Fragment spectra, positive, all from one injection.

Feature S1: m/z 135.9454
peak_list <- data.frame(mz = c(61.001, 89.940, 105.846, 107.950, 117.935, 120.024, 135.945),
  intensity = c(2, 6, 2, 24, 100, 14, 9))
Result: Reads as inorganic or metal-containing ion. RT 1447 s.

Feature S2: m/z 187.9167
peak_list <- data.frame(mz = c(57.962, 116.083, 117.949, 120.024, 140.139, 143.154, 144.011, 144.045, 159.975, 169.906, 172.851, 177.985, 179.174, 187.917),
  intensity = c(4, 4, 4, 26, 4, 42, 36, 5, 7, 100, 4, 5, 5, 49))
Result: Neutral losses: H2O to 169.906. RT 1449 s.

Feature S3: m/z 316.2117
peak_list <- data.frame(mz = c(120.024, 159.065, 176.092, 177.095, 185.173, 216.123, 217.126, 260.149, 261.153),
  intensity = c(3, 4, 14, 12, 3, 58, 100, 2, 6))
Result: Tentative composition C16H30NO5+. This spectrum alone may not be enough to confirm it. Some main peaks are unassigned, so the spectrum may be mixed. RT 1453 s.

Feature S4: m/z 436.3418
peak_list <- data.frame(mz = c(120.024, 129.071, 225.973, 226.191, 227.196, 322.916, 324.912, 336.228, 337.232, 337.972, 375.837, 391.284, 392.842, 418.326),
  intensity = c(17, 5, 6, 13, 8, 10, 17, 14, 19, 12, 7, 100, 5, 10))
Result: Tentative composition C26H46NO4+. RT 1457 s.
Fragment ions: 129.071 C10H9+; 336.228 C20H32O4+•; 391.284 C24H39O4+ (loss of C2H7N)

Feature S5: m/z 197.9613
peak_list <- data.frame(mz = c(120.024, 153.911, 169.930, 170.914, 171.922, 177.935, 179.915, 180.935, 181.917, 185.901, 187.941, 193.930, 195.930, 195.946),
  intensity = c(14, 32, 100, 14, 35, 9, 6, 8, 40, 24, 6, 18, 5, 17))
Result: Reads as inorganic or metal-containing ion. RT 1464 s.

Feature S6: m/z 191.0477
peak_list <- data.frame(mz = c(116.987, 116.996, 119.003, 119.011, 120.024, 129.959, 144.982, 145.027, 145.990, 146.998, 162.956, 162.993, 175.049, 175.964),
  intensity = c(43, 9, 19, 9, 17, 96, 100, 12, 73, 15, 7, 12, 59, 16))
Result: Reads as metal adduct ion. RT 1465 s.

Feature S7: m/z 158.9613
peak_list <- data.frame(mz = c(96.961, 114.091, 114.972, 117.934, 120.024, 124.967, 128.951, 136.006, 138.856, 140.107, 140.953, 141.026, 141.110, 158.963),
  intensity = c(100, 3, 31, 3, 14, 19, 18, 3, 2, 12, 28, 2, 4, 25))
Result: Reads as inorganic or metal-containing ion. RT 1475 s.

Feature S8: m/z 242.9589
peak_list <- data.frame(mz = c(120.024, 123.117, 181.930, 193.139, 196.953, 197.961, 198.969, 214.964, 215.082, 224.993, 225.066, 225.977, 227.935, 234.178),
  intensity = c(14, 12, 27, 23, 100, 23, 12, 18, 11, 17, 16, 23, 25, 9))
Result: Probably not a sample metabolite as such: iron adduct ion, FeC7H7O6+. RT 1484 s.

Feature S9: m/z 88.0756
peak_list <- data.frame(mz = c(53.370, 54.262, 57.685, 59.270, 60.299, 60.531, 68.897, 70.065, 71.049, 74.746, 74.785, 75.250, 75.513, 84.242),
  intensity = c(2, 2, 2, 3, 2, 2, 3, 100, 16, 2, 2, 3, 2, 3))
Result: Ion C4H10NO+, likely [M+H]+ of C4H9NO; structure open. RT 1487 s.
Fragment ions: 70.065 C4H8N+ (loss of H2O); 71.049 C4H7O+ (loss of NH3)
Structure candidates for C4H9NO [M+H]+, most likely first: 3-amino-2-methylprop-2-en-1-ol, CC(=CN)CO, p=18%; 3-aminobut-3-en-2-ol, C=C(N)C(C)O, p=12%; 2-methylazetidin-2-ol, CC1(O)CCN1, p=11%; 2-(1-Aziridinyl)ethanol, OCCN1CC1, p=5%; 1-iminobutan-2-ol, CCC(O)C=N, p=4%; not listed, p=50%

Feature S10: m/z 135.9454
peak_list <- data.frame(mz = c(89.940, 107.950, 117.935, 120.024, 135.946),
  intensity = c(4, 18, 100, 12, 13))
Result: Reads as inorganic or metal-containing ion. RT 1509 s.

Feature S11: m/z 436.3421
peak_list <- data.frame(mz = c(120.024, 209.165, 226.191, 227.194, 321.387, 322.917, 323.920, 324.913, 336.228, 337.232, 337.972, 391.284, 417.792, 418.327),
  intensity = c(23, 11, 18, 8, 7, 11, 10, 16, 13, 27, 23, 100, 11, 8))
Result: Tentative composition C26H46NO4+. Some main peaks are unassigned, so the spectrum may be mixed. RT 1518 s.

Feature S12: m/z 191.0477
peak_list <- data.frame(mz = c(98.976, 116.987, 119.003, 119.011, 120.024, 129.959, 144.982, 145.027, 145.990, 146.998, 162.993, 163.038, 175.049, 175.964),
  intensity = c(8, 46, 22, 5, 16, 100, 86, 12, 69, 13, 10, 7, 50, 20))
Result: Reads as metal adduct ion. RT 1525 s.

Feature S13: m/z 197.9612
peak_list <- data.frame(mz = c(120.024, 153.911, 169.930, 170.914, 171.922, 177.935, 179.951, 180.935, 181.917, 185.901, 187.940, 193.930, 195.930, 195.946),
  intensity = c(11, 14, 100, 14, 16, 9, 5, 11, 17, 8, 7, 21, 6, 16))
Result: Reads as inorganic or metal-containing ion. RT 1526 s.

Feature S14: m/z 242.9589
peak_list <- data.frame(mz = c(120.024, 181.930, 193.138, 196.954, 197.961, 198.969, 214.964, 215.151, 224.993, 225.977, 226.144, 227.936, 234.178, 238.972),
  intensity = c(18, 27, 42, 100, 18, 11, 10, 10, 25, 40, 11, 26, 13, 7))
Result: Probably not a sample metabolite as such: iron adduct ion, FeC7H7O6+. RT 1546 s.

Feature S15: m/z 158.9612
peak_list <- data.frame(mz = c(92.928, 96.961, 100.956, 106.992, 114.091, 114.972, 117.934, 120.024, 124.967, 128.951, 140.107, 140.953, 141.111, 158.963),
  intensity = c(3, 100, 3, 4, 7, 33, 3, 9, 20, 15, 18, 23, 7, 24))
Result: Reads as inorganic or metal-containing ion. RT 1557 s.

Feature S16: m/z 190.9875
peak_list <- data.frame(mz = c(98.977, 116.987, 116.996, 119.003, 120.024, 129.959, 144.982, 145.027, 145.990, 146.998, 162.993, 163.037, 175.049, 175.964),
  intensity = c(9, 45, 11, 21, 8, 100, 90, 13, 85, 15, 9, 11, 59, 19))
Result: Probably not a sample metabolite as such: iron adduct ion, FeC4H9NO4+. RT 1572 s.

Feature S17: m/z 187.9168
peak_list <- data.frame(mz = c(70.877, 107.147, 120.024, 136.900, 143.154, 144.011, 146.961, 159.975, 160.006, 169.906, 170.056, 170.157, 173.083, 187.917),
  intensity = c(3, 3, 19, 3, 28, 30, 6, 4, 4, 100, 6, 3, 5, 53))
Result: Neutral losses: H2O to 169.906. RT 1582 s.

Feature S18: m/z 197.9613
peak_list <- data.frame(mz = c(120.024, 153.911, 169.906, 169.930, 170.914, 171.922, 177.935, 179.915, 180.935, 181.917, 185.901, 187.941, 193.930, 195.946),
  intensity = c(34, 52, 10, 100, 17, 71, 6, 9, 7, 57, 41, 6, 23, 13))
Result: Reads as inorganic or metal-containing ion. RT 1597 s.

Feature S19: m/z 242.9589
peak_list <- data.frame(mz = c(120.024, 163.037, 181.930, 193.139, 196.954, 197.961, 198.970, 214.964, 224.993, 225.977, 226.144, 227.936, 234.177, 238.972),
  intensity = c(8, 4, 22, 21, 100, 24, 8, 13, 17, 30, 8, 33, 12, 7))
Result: Probably not a sample metabolite as such: iron adduct ion, FeC7H7O6+. RT 1608 s.

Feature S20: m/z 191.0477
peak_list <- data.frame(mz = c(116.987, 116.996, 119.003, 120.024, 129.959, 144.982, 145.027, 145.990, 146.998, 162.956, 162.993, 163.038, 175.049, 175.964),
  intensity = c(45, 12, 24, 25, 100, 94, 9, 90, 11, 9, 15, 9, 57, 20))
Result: Reads as metal adduct ion. RT 1613 s.

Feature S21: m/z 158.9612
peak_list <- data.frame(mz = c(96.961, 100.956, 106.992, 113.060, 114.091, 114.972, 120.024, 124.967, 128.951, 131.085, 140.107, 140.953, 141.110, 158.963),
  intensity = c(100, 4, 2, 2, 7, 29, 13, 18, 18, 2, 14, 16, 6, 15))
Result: Reads as inorganic or metal-containing ion. RT 1621 s.

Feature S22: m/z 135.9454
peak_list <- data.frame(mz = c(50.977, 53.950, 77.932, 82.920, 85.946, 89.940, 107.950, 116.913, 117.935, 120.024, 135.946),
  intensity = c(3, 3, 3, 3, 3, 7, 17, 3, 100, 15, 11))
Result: Reads as inorganic or metal-containing ion. RT 1636 s.

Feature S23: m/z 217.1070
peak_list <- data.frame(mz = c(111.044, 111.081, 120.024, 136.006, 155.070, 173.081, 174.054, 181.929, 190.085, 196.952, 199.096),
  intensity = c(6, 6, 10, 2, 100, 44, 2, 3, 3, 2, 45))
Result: Tentative composition C10H17O5+. This spectrum alone may not be enough to confirm it. RT 1652 s.
Fragment ions: 111.044 C6H7O2+; 111.081 C7H11O+; 155.070 C8H11O3+ (loss of C2H6O2); 173.081 C8H13O4+ (loss of C2H4O); 199.096 C10H15O4+ (loss of H2O)
Structure candidates, most likely first: bis(2-hydroxyethyl) hexanedioate, O=C(CCCCC(=O)OCCO)OCCO as [M+H-H2O]+, p=10%; Lactone G (AA-DEG), O=C1CCCCC(=O)OCCOCCO1 as [M+H]+, p=10%; 6-[2-(2-hydroxyethoxy)ethoxy]-6-oxohexanoic acid, O=C(O)CCCCC(=O)OCCOCCO as [M+H-H2O]+, p=7%; not listed, p=73%

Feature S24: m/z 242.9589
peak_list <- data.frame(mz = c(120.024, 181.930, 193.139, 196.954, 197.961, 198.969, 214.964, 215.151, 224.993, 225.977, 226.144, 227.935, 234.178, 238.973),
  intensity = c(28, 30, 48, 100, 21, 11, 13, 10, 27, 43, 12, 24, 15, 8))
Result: Probably not a sample metabolite as such: iron adduct ion, FeC7H7O6+. RT 1669 s.

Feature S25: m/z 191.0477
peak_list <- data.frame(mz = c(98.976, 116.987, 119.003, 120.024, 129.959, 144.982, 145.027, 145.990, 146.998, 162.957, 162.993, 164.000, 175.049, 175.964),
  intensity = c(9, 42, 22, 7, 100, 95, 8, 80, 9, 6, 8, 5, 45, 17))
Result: Reads as metal adduct ion. RT 1681 s.

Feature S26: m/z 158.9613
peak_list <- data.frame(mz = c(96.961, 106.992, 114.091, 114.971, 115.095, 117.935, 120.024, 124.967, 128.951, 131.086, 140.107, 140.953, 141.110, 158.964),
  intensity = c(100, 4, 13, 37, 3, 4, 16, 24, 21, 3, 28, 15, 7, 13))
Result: Reads as inorganic or metal-containing ion. RT 1693 s.

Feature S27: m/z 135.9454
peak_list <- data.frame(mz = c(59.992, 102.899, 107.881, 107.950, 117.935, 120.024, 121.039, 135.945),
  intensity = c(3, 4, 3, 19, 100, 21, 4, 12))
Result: Reads as inorganic or metal-containing ion. RT 1697 s.

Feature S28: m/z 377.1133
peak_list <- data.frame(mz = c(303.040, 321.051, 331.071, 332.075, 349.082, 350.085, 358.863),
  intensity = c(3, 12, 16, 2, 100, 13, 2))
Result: Neutral losses: C2H4 to 349.082, C2H6O to 331.071, C4H8 to 321.051. RT 1715 s.

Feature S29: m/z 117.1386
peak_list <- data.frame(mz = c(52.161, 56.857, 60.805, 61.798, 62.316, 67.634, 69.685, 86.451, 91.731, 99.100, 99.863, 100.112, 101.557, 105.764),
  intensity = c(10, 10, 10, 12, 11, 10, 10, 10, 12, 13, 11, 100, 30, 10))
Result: Ion C6H17N2+, likely [M+H]+ of C6H16N2; structure open. Class: Organonitrogen compounds. RT 1733 s.
Fragment ions: 100.112 C6H14N+ (loss of NH3)
Structure candidates for C6H16N2 [M+H]+, most likely first: 1,6-Hexanediamine, NCCCCCCN, p=32%; 2-ethylbutane-1,3-diamine, CCC(CN)C(C)N, p=5%; N',N'-diethylethane-1,2-diamine, CCN(CC)CCN, p=4%; not listed, p=59%

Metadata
Source given for the study: environmental samples
Instrument: LTQ Orbitrap Velos Pro
Microcosm type: biotic
Setting: East Elk stream
Time: day 21
Health: hydraulic fracturing unimpacted
Material: stream water
Treatment: DBNPA biocide
Data set: The impacts of the biocide 2-2-dibromo-3-nitrilopropionamide on microbial community structure and degradation potential in streams impacted by hydraulic fracturing activity
Tags: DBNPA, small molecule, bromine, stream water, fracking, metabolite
